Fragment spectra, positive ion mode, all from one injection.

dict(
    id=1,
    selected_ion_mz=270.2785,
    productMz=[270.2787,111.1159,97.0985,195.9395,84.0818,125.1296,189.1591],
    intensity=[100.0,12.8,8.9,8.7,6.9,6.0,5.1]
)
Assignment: Best ion formula, uncertain: C17H36NO+. Retention 487 s.

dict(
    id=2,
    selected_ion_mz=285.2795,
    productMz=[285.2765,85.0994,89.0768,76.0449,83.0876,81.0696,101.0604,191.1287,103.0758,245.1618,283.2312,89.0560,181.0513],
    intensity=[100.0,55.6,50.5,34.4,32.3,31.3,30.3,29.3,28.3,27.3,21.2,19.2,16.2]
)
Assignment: The ion is C18H37O2+. This scan alone may not settle the call. Retention 487 s.

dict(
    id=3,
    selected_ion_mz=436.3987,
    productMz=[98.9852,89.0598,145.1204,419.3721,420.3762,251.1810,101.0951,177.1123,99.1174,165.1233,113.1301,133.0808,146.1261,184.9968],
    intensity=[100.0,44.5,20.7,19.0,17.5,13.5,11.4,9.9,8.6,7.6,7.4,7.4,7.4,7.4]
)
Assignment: Best ion formula, uncertain: C24H54NO5+. This scan alone may not settle the call. Much of the strong signal is not assigned to this ion. Retention 487 s.

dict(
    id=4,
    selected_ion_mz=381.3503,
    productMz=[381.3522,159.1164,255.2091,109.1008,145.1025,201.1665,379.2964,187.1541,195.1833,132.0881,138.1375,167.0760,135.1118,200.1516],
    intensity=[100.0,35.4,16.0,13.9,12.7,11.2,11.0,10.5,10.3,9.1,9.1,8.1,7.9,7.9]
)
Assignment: Best ion formula, uncertain: C28H45+. This scan alone may not settle the call. Retention 488 s.

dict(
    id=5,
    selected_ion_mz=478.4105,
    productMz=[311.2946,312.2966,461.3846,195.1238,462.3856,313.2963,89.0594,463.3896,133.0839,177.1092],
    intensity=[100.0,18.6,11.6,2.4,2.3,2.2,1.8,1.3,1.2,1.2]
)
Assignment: The ion is C26H56NO6+. Much of the strong signal is not assigned to this ion. Retention 489 s.

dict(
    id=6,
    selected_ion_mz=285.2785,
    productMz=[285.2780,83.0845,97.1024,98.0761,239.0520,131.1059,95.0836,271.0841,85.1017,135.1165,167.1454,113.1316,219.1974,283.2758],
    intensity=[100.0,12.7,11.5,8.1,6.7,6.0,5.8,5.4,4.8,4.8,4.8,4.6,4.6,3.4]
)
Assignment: Likely formula C18H36O2 ([M+H]+, ion C18H37O2+). Retention 489 s.

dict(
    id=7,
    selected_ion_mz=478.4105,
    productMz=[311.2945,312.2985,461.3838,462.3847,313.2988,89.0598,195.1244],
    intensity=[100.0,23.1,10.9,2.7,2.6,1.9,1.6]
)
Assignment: The ion is C26H56NO6+. Much of the strong signal is not assigned to this ion. Retention 490 s.

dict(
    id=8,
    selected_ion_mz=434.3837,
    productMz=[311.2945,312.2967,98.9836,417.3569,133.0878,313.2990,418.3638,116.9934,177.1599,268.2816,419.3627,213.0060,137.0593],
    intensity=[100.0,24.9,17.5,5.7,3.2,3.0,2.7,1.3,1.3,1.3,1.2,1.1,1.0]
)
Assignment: The ion is C24H52NO5+. Much of the strong signal is not assigned to this ion. Retention 492 s.

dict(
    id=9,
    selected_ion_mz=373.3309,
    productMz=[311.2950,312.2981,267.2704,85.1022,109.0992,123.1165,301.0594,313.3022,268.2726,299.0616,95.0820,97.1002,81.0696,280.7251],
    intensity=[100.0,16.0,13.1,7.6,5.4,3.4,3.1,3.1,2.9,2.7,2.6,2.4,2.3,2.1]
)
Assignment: The ion is C22H45O4+. This scan alone may not settle the call. Retention 493 s.

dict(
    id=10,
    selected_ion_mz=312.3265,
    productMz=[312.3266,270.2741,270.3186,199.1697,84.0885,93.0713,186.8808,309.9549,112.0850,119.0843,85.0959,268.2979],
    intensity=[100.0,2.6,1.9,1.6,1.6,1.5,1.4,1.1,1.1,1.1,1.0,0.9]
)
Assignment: The ion is C20H42NO+. This scan alone may not settle the call. Retention 494 s.

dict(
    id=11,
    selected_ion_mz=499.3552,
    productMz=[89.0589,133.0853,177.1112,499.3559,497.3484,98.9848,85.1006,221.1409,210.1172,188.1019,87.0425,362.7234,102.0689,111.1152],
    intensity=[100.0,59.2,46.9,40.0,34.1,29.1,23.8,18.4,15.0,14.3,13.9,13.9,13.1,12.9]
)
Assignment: By mass alone: 133.0853 C6H13O3+, 85.1006 C6H13+. No formula scored well. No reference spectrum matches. Retention 494 s.

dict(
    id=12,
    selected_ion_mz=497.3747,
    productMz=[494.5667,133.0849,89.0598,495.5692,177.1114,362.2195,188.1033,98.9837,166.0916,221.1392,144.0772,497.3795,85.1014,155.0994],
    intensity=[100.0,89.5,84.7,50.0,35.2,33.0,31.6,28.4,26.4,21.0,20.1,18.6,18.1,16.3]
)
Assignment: By mass alone: 89.0598 C4H9O2+, 85.1014 C6H13+. No formula scored well. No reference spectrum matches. Retention 495 s.

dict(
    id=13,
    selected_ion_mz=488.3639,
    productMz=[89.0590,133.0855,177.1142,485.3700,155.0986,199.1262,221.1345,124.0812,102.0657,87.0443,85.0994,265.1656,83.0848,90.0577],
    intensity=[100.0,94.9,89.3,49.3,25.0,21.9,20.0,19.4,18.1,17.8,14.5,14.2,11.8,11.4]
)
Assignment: By mass alone: 133.0855 C6H13O3+, 102.0657 C3H8N3O+, 89.0590 C4H9O2+, 87.0443 C4H7O2+, 83.0848 C6H11+. No formula scored well. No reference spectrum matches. Retention 495 s.

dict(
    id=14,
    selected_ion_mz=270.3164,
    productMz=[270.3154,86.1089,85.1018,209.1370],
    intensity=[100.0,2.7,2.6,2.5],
    label=["precursor","","C6H13+",""]
)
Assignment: The ion is C18H40N+. Class: Organonitrogen compounds. This scan alone may not settle the call. Confidence 0.92. Retention 495 s.

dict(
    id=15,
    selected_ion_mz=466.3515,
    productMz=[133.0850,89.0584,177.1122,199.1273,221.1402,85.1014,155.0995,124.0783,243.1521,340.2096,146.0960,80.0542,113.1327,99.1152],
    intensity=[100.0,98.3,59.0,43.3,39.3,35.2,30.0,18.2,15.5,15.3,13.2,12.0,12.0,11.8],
    label=["","","","","","C6H13+","","","","","C10H12N+","","C8H17+",""]
)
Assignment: Best ion formula, uncertain: C27H48NO5+. This scan alone may not settle the call. Confidence 0.72. Retention 496 s.

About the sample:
Source: Homo sapiens
MS platform: maXis
Study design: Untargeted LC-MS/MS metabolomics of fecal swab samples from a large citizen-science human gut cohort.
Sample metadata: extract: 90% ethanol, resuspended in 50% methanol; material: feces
Title: AmericanGut3K dataset
MassIVE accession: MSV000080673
